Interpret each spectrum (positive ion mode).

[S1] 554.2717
295.168(100) <C20H23O2+> / 313.178(28) <C20H25O3+> / 277.157(27) <C20H21O+> / 267.173(25) <C19H23O+> / 296.171(24) / 355.189(19) <C22H27O4+> / 337.179(19) <C22H25O3+> / 105.034(12) <C7H5O+> / 237.126(9) <C17H17O+> / 249.163(7) <C19H21+> / 225.126(7) <C16H17O+> / 253.121(6) <C17H17O2+> / 278.160(6) / 314.182(6) / 239.105(5) <C16H15O2+> / 417.204(5) <C27H29O4+> / 211.111(5) <C15H15O+> / 356.192(5) / 327.194(5) <C21H27O3+> / 268.176(5) / 207.115(4) <C16H15+> / 161.059(4) <C10H9O2+>
-> C31H40NO8+; most likely C31H36O8 as [M+NH4]+. No structure assigned. Confidence 0.82. Retention 5.4 min.

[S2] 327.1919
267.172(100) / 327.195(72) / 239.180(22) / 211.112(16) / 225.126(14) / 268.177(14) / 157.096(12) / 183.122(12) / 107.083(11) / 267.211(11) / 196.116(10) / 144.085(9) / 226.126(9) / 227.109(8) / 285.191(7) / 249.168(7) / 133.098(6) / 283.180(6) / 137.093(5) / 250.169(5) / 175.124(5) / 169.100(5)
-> Precursor loses C2H4O2 to 267.172. Candidate ion formulas, none certain: C16H27N2O5+ (score 0.45, explains 69%). Retention 5.4 min.

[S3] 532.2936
295.171(100) / 313.180(52) <C20H25O3+> / 277.158(44) <C20H21O+> / 267.174(43) <C19H23O+> / 355.190(40) <C22H27O4+> / 296.172(38) / 337.180(36) <C22H25O3+> / 237.126(10) <C17H17O+> / 395.221(9) <C25H31O4+> / 249.162(9) <C19H21+> / 253.121(9) <C17H17O2+> / 225.126(8) <C16H17O+> / 314.182(8) / 356.193(8) / 278.161(8) / 83.051(7) / 268.176(7) / 327.194(7) <C21H27O3+> / 338.182(7) / 239.105(7) <C16H15O2+> / 211.111(6) <C15H15O+> / 227.105(5) <C15H15O2+>
-> The ion is C29H42NO8+. A better scan would help confirm this. Confidence 0.91. Retention 5.4 min.

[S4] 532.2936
295.171(100) / 313.179(49) <C20H25O3+> / 355.190(41) <C22H27O4+> / 277.158(39) <C20H21O+> / 267.173(39) <C19H23O+> / 337.179(35) <C22H25O3+> / 296.172(35) / 395.221(10) <C25H31O4+> / 237.126(9) <C17H17O+> / 249.162(8) <C19H21+> / 314.182(8) / 253.121(8) <C17H17O2+> / 356.193(7) / 225.126(7) <C16H17O+> / 327.194(7) <C21H27O3+> / 338.182(7) / 278.161(7) / 268.176(6) / 239.105(6) <C16H15O2+> / 83.051(6) / 211.110(5) <C15H15O+> / 415.210(5) <C24H31O6+>
-> Best ion formula, uncertain: C29H42NO8+. A better scan would help confirm this. Confidence 0.89. Retention 5.4 min.

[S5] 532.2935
295.172(100) / 313.180(53) <C20H25O3+> / 277.159(45) <C20H21O+> / 267.174(44) <C19H23O+> / 355.191(42) <C22H27O4+> / 296.173(39) / 337.180(37) <C22H25O3+> / 395.222(11) <C25H31O4+> / 237.126(10) <C17H17O+> / 249.162(10) <C19H21+> / 253.121(9) <C17H17O2+> / 356.193(8) / 314.182(8) / 225.126(8) <C16H17O+> / 278.161(8) / 338.183(7) / 327.195(7) <C21H27O3+> / 268.176(7) / 83.051(7) / 239.106(7) <C16H15O2+> / 211.111(6) <C15H15O+> / 415.212(5) <C24H31O6+>
-> The ion is C29H42NO8+. Class: Prenol lipids. A better scan would help confirm this. Confidence 0.91. Retention 5.4 min.

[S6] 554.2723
295.169(100) <C20H23O2+> / 313.178(23) <C20H25O3+> / 277.157(22) <C20H21O+> / 267.173(20) <C19H23O+> / 296.171(20) / 355.189(17) <C22H27O4+> / 337.178(16) <C22H25O3+> / 105.034(9) <C7H5O+> / 237.126(7) <C17H17O+> / 249.162(6) <C19H21+> / 225.126(6) <C16H17O+> / 253.121(6) <C17H17O2+> / 278.160(5) / 239.105(5) <C16H15O2+> / 417.205(5) <C27H29O4+> / 314.181(5) / 211.110(5) <C15H15O+> / 356.193(4) / 268.176(4) / 327.194(4) <C21H27O3+> / 338.181(4) / 207.115(4)
-> C31H40NO8+; most likely C31H36O8 as [M+NH4]+. No structure assigned. Confidence 0.82. Retention 5.4 min.

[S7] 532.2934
295.171(100) / 313.180(51) <C20H25O3+> / 277.158(45) <C20H21O+> / 267.174(44) <C19H23O+> / 355.191(42) <C22H27O4+> / 296.172(40) / 337.180(38) <C22H25O3+> / 395.221(11) <C25H31O4+> / 237.126(10) <C17H17O+> / 249.162(10) <C19H21+> / 253.121(9) <C17H17O2+> / 356.193(9) / 314.182(9) / 225.126(8) <C16H17O+> / 278.161(8) / 327.194(7) <C21H27O3+> / 83.051(7) / 338.182(7) / 268.176(7) / 239.106(7) <C16H15O2+> / 211.111(6) <C15H15O+> / 415.211(6) <C24H31O6+>
-> The ion is C29H42NO8+. A better scan would help confirm this. Confidence 0.91. Retention 5.4 min.

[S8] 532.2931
295.171(100) <C20H23O2+> / 313.180(50) <C20H25O3+> / 277.158(43) <C20H21O+> / 267.174(42) <C19H23O+> / 355.190(41) <C22H27O4+> / 296.172(37) / 337.179(35) <C22H25O3+> / 395.220(10) <C25H31O4+> / 237.126(9) <C17H17O+> / 249.162(9) <C19H21+> / 253.121(9) <C17H17O2+> / 314.181(8) / 225.126(8) <C16H17O+> / 356.192(7) / 278.161(7) / 83.051(7) / 327.194(7) <C21H27O3+> / 268.176(7) / 338.182(7) / 239.105(6) <C16H15O2+> / 211.110(6) <C15H15O+> / 415.210(5) <C24H31O6+>
-> Best ion formula, uncertain: C29H42NO8+. A better scan would help confirm this. Confidence 0.90. Retention 5.4 min.

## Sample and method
Source given for the study: eudicotyledons
MS platform: Maxis II q-TOF
Preparation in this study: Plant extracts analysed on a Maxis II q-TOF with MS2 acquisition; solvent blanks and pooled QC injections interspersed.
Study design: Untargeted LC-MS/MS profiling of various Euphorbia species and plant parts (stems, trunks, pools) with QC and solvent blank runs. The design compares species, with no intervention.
Title: Various plant parts
MassIVE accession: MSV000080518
